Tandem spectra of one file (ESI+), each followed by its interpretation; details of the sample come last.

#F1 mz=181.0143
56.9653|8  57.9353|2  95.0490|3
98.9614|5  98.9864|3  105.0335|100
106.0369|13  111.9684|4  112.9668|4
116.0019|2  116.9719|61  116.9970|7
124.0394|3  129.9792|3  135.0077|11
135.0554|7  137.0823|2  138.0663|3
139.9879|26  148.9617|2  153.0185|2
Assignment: Reads as inorganic or metal-containing ion. A better scan would help confirm this. Observed at 7.3 min.

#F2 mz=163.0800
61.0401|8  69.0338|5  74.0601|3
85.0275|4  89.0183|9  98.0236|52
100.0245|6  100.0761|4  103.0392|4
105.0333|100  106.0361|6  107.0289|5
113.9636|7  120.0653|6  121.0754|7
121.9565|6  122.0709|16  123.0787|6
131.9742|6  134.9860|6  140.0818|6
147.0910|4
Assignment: No formula scored well. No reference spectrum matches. Observed at 7.8 min.

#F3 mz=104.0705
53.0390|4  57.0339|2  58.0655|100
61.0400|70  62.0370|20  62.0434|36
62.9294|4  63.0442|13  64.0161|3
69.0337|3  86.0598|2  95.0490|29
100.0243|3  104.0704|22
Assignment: C4H10NO2+; most likely C4H9NO2 as [M+H]+. No structure assigned. Observed at 8.1 min.

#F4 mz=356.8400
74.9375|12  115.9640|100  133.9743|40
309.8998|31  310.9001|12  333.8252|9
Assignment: Reads as inorganic or metal-containing ion. Observed at 8.1 min.

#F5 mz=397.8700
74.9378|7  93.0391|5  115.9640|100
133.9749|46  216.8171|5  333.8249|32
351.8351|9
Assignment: Reads as inorganic or metal-containing ion. Observed at 8.2 min.

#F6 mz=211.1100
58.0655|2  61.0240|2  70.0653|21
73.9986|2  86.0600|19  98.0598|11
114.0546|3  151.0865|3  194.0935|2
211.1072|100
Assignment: C10H15N2O3+; most likely C10H14N2O3 as [M+H]+. No structure assigned. Likely class: Carboxylic acids and derivatives. Observed at 9.2 min.
Annotated peaks: 58.0655 = C3H8N+; 70.0653 = C4H8N+; 86.0600 = C4H8NO+; 98.0598 = C5H8NO+; 114.0546 = C5H8NO2+ loss of C5H7NO; 151.0865 = C8H11N2O+ loss of C2H4O2; 211.1072 = precursor
Chance of each structure for C10H14N2O3 [M+H]+: 0.14 Cyclic-Pro-hyp, O=C1C2CC(O)CN2C(=O)C2CCCN12; 0.06 Pelopurin A, O=C1C2CCCN2C(=O)C2(O)CCCN12; 0.80 other

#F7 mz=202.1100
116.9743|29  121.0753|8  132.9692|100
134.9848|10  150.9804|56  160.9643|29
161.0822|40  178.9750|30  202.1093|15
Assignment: Low-mass fragments fit 161.0822 C8H9N4+, 121.0753 C7H9N2+. No formula scored well. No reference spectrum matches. Observed at 9.6 min.

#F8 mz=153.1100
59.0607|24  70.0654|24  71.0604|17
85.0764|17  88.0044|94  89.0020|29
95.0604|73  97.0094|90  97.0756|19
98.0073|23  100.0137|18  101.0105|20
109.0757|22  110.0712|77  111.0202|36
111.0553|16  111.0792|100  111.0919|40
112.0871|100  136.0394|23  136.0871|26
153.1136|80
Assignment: Low-mass fragments fit 85.0764 C4H9N2+, 71.0604 C3H7N2+, 70.0654 C4H8N+, 59.0607 C2H7N2+. Often a marker: 70.0654 (proline immonium); isomers are possible. No formula scored well. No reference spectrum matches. Observed at 10.1 min.

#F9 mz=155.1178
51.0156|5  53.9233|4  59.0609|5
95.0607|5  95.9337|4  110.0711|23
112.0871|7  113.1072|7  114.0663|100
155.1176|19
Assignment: Low-mass fragments fit 113.1072 C6H13N2+, 112.0871 C5H10N3+, 110.0711 C5H8N3+, 95.0607 C5H7N2+, 59.0609 C2H7N2+. Often a marker: 110.0711 (histidine immonium); isomers are possible. No formula scored well. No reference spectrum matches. Observed at 11.6 min.

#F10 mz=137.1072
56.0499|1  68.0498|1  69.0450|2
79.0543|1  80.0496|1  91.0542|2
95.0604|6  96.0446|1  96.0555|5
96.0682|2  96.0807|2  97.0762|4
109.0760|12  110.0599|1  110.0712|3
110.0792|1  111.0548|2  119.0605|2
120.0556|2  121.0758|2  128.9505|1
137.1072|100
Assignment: C8H13N2+; most likely C8H12N2 as [M+H]+. No structure assigned. Observed at 11.8 min.
Annotated peaks: 56.0499 = C3H6N+ loss of C5H7N; 68.0498 = C4H6N+ loss of C4H7N; 69.0450 = C3H5N2+ loss of C5H8; 79.0543 = C6H7+ loss of C2H6N2; 80.0496 = C5H6N+ loss of C3H7N; 91.0542 = C7H7+ loss of CH6N2; 95.0604 = C5H7N2+ loss of C3H6; 96.0807 = C6H10N+ loss of C2H3N; 97.0762 = C5H9N2+ loss of C3H4; 109.0760 = C6H9N2+ loss of C2H4; 121.0758 = C7H9N2+ loss of CH4; 137.1072 = precursor
Chance of each structure for C8H12N2 [M+H]+: 0.06 2,3,5,6-Tetramethylpyrazine, Cc1nc(C)c(C)nc1C; 0.04 3,5-dimethyl-1-prop-2-enylpyrazole, C=CCn1nc(C)cc1C; 0.03 2-ethyl-3,5-dimethylpyrazine, CCc1ncc(C)nc1C; 0.87 other

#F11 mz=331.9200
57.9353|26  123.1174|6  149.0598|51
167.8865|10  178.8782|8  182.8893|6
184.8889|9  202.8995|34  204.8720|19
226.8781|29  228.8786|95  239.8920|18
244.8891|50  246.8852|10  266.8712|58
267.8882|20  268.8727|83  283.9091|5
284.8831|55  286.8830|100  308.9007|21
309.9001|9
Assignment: Reads as inorganic or metal-containing ion. Observed at 11.9 min.

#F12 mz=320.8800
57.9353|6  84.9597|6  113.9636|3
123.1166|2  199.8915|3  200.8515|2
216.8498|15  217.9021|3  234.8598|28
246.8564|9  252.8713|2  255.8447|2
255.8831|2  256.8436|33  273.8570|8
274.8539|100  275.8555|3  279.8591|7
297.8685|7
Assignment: Reads as inorganic or metal-containing ion. Observed at 11.9 min.

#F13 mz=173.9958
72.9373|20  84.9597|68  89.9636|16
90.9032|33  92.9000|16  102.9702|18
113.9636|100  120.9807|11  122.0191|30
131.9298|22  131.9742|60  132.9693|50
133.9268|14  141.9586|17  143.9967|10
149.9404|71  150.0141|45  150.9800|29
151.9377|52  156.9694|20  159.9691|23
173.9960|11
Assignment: Reads as inorganic or metal-containing ion. Observed at 12.0 min.

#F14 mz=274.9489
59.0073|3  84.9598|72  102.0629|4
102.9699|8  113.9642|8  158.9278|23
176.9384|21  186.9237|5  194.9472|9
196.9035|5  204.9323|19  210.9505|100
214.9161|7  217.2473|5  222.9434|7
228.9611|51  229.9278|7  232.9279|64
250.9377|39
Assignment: Reads as inorganic or metal-containing ion. Observed at 12.0 min.

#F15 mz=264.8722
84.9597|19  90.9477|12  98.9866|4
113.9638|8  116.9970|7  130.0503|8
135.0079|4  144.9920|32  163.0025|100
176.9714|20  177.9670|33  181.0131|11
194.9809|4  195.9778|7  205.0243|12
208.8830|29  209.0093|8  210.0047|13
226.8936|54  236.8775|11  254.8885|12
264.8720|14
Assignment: Neutral losses: CO to 236.8775. No formula scored well. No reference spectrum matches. Observed at 12.2 min.

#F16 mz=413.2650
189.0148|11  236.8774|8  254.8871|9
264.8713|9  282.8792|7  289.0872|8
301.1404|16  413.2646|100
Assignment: [M+Na]+ of C24H38O4; a weak lead is Dioctyl Phthalate, CCCCCCCCOC(=O)c1ccccc1C(=O)OCCCCCCCC or something close to it. Observed at 12.3 min.

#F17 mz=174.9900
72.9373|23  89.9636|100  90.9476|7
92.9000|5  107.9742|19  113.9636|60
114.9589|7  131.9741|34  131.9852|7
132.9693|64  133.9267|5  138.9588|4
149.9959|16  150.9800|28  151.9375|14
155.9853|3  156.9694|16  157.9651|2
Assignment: Reads as inorganic or metal-containing ion. Observed at 12.3 min.

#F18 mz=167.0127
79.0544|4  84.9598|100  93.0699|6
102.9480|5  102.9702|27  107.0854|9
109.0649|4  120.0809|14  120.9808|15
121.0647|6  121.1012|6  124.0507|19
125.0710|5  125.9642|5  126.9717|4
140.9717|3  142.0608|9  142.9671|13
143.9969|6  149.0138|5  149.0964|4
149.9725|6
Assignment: Reads as inorganic or metal-containing ion. A better scan would help confirm this. Observed at 12.4 min.

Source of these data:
Organism: Homo sapiens
Acquired on: Q Exactive
Preparation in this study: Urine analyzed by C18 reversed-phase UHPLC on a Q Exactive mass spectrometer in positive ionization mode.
Material: urine
Clinical group: healthy
Method: C18 RP-UHPLC positive mode, Q Exactive
Data set: SEED Grants - - Urine
Accession: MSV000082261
